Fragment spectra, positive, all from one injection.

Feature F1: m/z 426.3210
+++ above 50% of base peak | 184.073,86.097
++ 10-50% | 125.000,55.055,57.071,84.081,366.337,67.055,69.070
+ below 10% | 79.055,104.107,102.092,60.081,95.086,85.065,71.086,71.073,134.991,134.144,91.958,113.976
By mass alone: 104.107 C5H14NO+, 95.086 C7H11+, 86.097 C5H12N+, 84.081 C5H10N+, 79.055 C6H7+, 71.086 C5H11+, 69.070 C5H9+, 67.055 C5H7+, 60.081 C3H10N+, 57.071 C4H9+, 55.055 C4H7+. Formula: undetermined. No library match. Retention 8.0 min.

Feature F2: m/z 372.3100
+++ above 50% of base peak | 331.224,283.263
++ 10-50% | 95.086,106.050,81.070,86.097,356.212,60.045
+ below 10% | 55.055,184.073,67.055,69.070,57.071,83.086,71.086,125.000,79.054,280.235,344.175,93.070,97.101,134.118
Ion formula C21H42NO4+; adduct and structure open. Estimated probability 1.00. Retention 8.0 min.
Annotated peaks: m/z 55.055 C4H7+; m/z 57.071 C4H9+; m/z 60.045 C2H6NO+; m/z 67.055 C5H7+; m/z 69.070 C5H9+; m/z 71.086 C5H11+; m/z 79.054 C6H7+; m/z 81.070 C6H9+; m/z 83.086 C6H11+; m/z 86.097 C5H12N+; m/z 93.070 C7H9+; m/z 95.086 C7H11+; m/z 97.101 C7H13+; m/z 106.050 C3H8NO3+; m/z 134.118 C6H16NO2+; m/z 283.263 C18H35O2+ (C3H7NO2 lost)

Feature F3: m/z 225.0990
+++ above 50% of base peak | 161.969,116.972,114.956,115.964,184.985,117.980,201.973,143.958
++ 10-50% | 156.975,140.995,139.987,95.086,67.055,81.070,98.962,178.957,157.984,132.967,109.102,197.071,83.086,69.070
Reads as inorganic or metal-containing ion. A better scan would help confirm this. Estimated probability 0.78. Retention 8.0 min.

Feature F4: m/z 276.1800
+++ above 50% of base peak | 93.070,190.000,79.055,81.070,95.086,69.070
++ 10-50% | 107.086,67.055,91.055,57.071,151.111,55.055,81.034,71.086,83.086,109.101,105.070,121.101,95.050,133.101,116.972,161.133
Best ion formula, uncertain: C13H26NO5+. Estimated probability 0.65. Retention 8.0 min.
Annotated peaks: m/z 55.055 C4H7+; m/z 57.071 C4H9+; m/z 67.055 C5H7+; m/z 69.070 C5H9+; m/z 71.086 C5H11+; m/z 79.055 C6H7+; m/z 81.034 C5H5O+; m/z 81.070 C6H9+; m/z 83.086 C6H11+; m/z 91.055 C7H7+; m/z 93.070 C7H9+; m/z 95.050 C6H7O+; m/z 95.086 C7H11+; m/z 105.070 C8H9+; m/z 107.086 C8H11+; m/z 109.101 C8H13+; m/z 121.101 C9H13+; m/z 133.101 C10H13+; m/z 151.111 C10H15O+; m/z 161.133 C12H17+

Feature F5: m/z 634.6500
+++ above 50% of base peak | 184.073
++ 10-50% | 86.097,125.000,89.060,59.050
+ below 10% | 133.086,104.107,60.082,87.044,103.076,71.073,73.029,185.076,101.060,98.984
By mass alone: 104.107 C5H14NO+, 89.060 C4H9O2+, 87.044 C4H7O2+, 86.097 C5H12N+, 60.082 C3H10N+, 59.050 C3H7O+. Formula: undetermined. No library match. Retention 8.0 min.

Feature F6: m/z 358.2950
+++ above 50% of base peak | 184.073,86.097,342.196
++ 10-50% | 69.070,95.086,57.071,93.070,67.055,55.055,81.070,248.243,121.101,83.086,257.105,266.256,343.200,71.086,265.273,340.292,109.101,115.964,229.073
By mass alone: 109.101 C8H13+, 95.086 C7H11+, 93.070 C7H9+, 86.097 C5H12N+, 83.086 C6H11+, 81.070 C6H9+, 71.086 C5H11+, 69.070 C5H9+, 67.055 C5H7+, 57.071 C4H9+, 55.055 C4H7+. Formula: undetermined. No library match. Retention 8.0 min.

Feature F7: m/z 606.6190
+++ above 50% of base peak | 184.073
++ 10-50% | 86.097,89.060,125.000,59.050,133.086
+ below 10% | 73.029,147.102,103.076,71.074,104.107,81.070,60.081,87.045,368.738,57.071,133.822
By mass alone: 89.060 C4H9O2+, 86.097 C5H12N+, 73.029 C3H5O2+, 59.050 C3H7O+. Formula: undetermined. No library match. Retention 8.0 min.

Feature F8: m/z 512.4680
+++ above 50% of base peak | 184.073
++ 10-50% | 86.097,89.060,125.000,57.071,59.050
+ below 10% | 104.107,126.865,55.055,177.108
By mass alone: 104.107 C5H14NO+, 89.060 C4H9O2+, 86.097 C5H12N+, 59.050 C3H7O+, 57.071 C4H9+. Formula: undetermined. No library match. Retention 8.0 min.

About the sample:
Source: Papio
Mass spectrometer: Q Exactive
Preparation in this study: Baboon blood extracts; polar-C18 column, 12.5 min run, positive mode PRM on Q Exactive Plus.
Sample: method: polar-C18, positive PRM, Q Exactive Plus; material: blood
Data set: Massive UTEP BB Pos PRM 04192019
